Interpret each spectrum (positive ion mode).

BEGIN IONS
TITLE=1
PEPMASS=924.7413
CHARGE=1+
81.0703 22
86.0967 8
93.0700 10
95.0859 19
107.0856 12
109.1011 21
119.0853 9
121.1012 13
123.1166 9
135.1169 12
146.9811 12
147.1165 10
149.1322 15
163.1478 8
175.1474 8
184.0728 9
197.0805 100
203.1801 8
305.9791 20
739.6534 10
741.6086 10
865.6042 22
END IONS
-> Fragments with one fitting formula: 163.1478 C12H19+, 149.1322 C11H17+, 147.1165 C11H15+, 135.1169 C10H15+, 123.1166 C9H15+, 121.1012 C9H13+, 119.0853 C9H11+, 109.1011 C8H13+, 107.0856 C8H11+, 95.0859 C7H11+, 93.0700 C7H9+, 86.0967 C5H12N+, 81.0703 C6H9+. Formula: undetermined. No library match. It comes off at 13.4 min. CE 25.

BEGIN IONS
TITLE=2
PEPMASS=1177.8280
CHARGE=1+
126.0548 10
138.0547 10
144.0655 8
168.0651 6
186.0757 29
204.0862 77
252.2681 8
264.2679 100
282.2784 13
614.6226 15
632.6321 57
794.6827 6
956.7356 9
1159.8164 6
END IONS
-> Tentatively CCCCCCCCCCCCCC=CC(O)C(COC1OC(CO)C(OC2OC(CO)C(O)C(OC3OC(CO)C(O)C(O)C3NC(C)=O)C2O)C(O)C1O)NC(=O)CCCCCCCCCCCCCCCCCCCCCCC or a related isomer (C62H116N2O18, [M+H]+). Class: Sphingolipids. It comes off at 13.4 min. CE 25.
Structure candidates for C62H116N2O18 [M+H]+, most likely first: CCCCCCCCCCCCCC=CC(O)C(COC1OC(CO)C(OC2OC(CO)C(O)C(OC3OC(CO)C(O)C(O)C3NC(C)=O)C2O)C(O)C1O)NC(=O)CCCCCCCCCCCCCCCCCCCCCCC (21%); GA2 d18:1/24:0, CCCCCCCCCCCCCC=CC(O)C(COC1OC(CO)C(OC2OC(CO)C(OC3OC(CO)C(O)C(O)C3NC(C)=O)C(O)C2O)C(O)C1O)NC(=O)CCCCCCCCCCCCCCCCCCCCCCC (11%); other (68%)
Assigned peaks: 126.0548 C6H8NO2+; 138.0547 C7H8NO2+; 144.0655 C6H10NO3+; 168.0651 C8H10NO3+; 186.0757 C8H12NO4+; 204.0862 C8H14NO5+; 252.2681 C17H34N+; 264.2679 C18H34N+; 282.2784 C18H36NO+; 1159.8164 C62H115N2O17+ loss of H2O

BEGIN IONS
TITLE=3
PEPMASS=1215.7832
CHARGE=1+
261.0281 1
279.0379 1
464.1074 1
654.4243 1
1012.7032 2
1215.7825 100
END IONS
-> Likely formula C62H116N2O18 ([M+K]+, ion C62H116KN2O18+). Another ion of the same compound would help confirm this. It comes off at 13.3 min. CE 25.
Assigned peaks: 261.0281 C10H10KN2O4+; 279.0379 C10H12KN2O5+; 1215.7825 precursor

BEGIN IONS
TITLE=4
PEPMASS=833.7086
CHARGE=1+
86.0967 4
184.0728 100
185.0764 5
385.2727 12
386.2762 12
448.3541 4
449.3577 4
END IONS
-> Likely formula C47H97N2O7P ([M+H]+, ion C47H98N2O7P+). The spectrum may be mixed. It comes off at 13.4 min. CE 25.
Assigned peaks: 86.0967 C5H12N+; 184.0728 C5H15NO4P+; 448.3541 C24H51NO4P+

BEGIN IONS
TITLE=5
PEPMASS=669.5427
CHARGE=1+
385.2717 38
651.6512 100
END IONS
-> Ion formula probably C43H73O5+. The spectrum may be mixed. It comes off at 13.4 min. CE 25.

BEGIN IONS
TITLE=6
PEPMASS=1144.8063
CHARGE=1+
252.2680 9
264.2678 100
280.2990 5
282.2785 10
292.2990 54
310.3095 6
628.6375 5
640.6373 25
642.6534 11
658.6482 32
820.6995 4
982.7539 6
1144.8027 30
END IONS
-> Ion formula probably C62H114NO17+. It comes off at 13.4 min. CE 25.
Assigned peaks: 252.2680 C17H34N+; 264.2678 C18H34N+; 280.2990 C19H38N+; 282.2785 C18H36NO+; 310.3095 C20H40NO+; 642.6534 C44H84NO+; 658.6482 C44H84NO2+; 982.7539 C56H104NO12+; 1144.8027 precursor

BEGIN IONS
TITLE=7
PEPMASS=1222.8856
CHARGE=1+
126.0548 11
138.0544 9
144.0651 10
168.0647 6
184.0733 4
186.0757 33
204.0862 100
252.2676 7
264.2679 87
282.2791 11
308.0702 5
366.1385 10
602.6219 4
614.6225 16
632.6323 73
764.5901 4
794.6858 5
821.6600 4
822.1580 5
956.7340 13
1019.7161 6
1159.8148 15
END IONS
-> Tentatively CCCCCCCCCCCCCC=CC(O)C(COC1OC(CO)C(OC2OC(CO)C(O)C(OC3OC(CO)C(O)C(O)C3NC(C)=O)C2O)C(O)C1O)NC(=O)CCCCCCCCCCCCCCCCCCCCCCCCC or a related isomer (C64H120N2O18, [M+NH4]+). It comes off at 13.4 min. CE 25.
Assigned peaks: 126.0548 C6H8NO2+; 138.0544 C7H8NO2+; 144.0651 C6H10NO3+; 168.0647 C8H10NO3+; 186.0757 C8H12NO4+; 204.0862 C8H14NO5+; 264.2679 C18H34N+; 282.2791 C18H36NO+; 366.1385 C14H24NO10+; 764.5901 C41H82NO11+; 794.6858 C48H92NO7+; 821.6600 C48H89N2O8+; 956.7340 C49H102N3O14+

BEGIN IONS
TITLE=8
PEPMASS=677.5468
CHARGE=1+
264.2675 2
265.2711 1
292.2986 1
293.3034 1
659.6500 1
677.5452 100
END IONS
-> Composition C43H74NaO4+; not identified further. Another ion of the same compound would help confirm this. It comes off at 13.4 min. CE 25.

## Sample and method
Organism or sample type: Homo sapiens
MS platform: ABI Sciex 6600 TripleTOF
Run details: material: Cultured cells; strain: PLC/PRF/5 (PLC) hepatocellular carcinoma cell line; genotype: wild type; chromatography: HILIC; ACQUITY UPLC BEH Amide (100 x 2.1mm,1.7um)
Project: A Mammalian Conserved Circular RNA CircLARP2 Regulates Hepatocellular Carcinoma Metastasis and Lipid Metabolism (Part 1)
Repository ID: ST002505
